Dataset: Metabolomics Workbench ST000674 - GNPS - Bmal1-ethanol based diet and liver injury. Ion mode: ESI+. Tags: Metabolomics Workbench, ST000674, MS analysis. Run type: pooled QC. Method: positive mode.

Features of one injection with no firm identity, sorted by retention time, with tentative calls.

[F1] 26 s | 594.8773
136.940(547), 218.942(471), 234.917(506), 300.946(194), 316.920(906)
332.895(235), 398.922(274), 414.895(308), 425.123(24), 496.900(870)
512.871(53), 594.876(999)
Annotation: Reads as inorganic or metal-containing ion. Estimated probability 0.80.

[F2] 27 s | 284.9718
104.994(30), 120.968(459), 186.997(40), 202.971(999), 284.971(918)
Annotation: Reads as inorganic or metal-containing ion. Estimated probability 0.80.

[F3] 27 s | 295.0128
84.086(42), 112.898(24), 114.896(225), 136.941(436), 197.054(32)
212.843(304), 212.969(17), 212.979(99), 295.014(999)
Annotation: Reads as inorganic or metal-containing ion. Estimated probability 0.80.

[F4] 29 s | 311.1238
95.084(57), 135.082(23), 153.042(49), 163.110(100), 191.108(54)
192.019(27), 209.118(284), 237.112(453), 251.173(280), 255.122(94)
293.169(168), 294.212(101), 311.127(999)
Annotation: Ion formula probably C14H19N2O6+. The call may need more than this one scan. Estimated probability 0.62.
Structure candidates for C14H18N2O6 [M+H]+, most likely first: Glutamyltyrosine, NC(CCC(=O)NC(Cc1ccc(O)cc1)C(=O)O)C(=O)O (8%); NC(=O)CCC(NC(Cc1ccc(O)cc1)C(=O)O)C(=O)O (5%); something else (87%)

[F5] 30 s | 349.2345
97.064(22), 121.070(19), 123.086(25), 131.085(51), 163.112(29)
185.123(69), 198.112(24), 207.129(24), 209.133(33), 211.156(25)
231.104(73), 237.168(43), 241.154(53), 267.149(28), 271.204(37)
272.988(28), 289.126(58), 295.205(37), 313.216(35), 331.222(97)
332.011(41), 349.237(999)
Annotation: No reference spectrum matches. No confident formula. Neutral losses: 2 H2O to 313.216, 3 H2O to 295.205. By mass alone: 131.085 C10H11+.

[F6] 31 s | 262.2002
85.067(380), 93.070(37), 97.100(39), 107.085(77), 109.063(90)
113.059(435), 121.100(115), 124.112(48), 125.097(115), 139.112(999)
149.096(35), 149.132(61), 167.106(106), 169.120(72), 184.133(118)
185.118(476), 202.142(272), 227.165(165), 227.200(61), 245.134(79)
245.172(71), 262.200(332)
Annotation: Ion formula probably C13H28NO4+. Estimated probability 0.79.

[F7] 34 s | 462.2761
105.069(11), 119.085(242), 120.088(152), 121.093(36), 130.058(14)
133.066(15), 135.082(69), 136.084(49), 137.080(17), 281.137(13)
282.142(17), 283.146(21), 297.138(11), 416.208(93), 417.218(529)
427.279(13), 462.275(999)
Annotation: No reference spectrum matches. No confident formula. Neutral losses: C2H7N to 417.218. By mass alone: 135.082 C9H11O+.

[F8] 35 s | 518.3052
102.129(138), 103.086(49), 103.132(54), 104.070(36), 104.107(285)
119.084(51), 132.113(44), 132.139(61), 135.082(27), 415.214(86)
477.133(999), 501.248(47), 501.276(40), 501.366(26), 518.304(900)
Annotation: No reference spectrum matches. No confident formula. By mass alone: 132.139 C7H18NO+, 104.107 C5H14NO+, 102.129 C6H16N+.

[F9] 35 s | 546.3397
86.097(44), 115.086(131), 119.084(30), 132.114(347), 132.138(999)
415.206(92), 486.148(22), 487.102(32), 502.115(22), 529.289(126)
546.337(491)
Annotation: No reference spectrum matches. No confident formula. By mass alone: 132.138 C7H18NO+, 132.114 C5H14N3O+, 115.086 C5H11N2O+.

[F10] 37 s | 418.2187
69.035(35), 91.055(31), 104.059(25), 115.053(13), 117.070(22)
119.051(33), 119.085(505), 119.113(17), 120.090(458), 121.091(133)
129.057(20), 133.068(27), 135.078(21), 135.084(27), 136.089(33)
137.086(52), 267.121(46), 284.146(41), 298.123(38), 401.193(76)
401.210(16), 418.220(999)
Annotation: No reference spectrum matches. Ranked ion formulas (unconfirmed): C19H36N3O3S2+ 0.28; C18H32N3O8+ 0.22. Neutral losses: NH3 to 401.193. By mass alone: 119.085 C9H11+, 91.055 C7H7+, 69.035 C4H5O+.

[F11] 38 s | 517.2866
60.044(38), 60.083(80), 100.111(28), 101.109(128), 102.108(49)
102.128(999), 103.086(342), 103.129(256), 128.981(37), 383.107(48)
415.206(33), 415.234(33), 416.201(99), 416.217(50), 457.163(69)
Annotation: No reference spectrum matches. No confident formula. By mass alone: 103.086 C4H11N2O+, 102.128 C6H16N+.

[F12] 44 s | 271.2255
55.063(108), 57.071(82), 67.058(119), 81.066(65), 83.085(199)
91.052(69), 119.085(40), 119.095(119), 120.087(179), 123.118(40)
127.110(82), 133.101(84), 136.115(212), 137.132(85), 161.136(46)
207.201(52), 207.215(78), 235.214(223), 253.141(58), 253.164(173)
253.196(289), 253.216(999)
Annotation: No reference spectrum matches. Ranked ion formulas (unconfirmed): C16H31O3+ 0.79. Neutral losses: H2O to 253.216. By mass alone: 137.132 C10H17+, 83.085 C6H11+.

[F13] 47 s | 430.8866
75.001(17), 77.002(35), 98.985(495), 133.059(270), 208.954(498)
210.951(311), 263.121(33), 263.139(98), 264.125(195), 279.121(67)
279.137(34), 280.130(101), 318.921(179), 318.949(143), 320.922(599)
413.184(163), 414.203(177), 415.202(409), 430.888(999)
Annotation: Reads as inorganic or metal-containing ion. Estimated probability 0.80.

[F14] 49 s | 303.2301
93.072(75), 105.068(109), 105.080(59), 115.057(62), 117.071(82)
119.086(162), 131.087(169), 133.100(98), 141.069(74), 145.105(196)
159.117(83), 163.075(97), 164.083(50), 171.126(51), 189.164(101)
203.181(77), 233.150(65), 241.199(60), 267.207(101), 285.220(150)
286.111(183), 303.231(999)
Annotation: Composition C20H31O2+; not identified further.

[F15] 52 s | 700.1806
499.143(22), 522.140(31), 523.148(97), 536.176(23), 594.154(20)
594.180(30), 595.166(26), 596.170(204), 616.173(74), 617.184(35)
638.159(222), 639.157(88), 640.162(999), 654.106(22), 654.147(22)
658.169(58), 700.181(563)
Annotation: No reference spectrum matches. No confident formula. Neutral losses: C2H4O2 to 640.162.

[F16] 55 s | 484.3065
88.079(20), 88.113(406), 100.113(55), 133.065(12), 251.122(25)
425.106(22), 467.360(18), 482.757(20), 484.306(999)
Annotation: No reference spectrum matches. No confident formula. By mass alone: 100.113 C6H14N+, 88.113 C5H14N+.

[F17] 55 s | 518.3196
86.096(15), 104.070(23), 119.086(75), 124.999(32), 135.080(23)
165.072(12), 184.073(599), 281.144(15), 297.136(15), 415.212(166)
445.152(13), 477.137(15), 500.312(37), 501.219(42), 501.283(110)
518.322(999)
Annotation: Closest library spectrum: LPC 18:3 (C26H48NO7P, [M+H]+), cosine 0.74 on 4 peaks; too weak to name it. Ranked ion formulas (unconfirmed): C28H44N3O6+ 0.13. By mass alone: 119.086 C9H11+.

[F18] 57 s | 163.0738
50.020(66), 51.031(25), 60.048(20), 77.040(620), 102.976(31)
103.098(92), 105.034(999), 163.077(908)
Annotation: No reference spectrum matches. No confident formula. By mass alone: 103.098 C3H11N4+.

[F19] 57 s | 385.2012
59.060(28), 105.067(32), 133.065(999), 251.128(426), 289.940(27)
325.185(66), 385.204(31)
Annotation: C23H29O5+; most likely C23H28O5 as [M+H]+. No structure assigned. Estimated probability 0.85.

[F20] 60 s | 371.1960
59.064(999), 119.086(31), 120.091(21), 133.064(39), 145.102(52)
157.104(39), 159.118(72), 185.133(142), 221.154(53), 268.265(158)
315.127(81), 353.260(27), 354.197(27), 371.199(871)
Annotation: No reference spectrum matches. No confident formula. By mass alone: 159.118 C12H15+, 145.102 C11H13+.

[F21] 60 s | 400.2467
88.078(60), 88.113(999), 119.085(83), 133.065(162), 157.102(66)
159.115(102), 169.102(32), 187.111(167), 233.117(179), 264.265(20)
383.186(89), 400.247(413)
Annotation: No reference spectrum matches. No confident formula. By mass alone: 157.102 C12H13+, 119.085 C9H11+.

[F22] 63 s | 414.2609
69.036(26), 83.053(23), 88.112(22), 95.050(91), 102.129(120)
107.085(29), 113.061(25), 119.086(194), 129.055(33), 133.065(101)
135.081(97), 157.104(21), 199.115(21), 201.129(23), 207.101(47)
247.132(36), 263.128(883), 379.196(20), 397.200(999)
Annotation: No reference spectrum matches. No confident formula. By mass alone: 119.086 C9H11+, 102.129 C6H16N+, 95.050 C6H7O+.
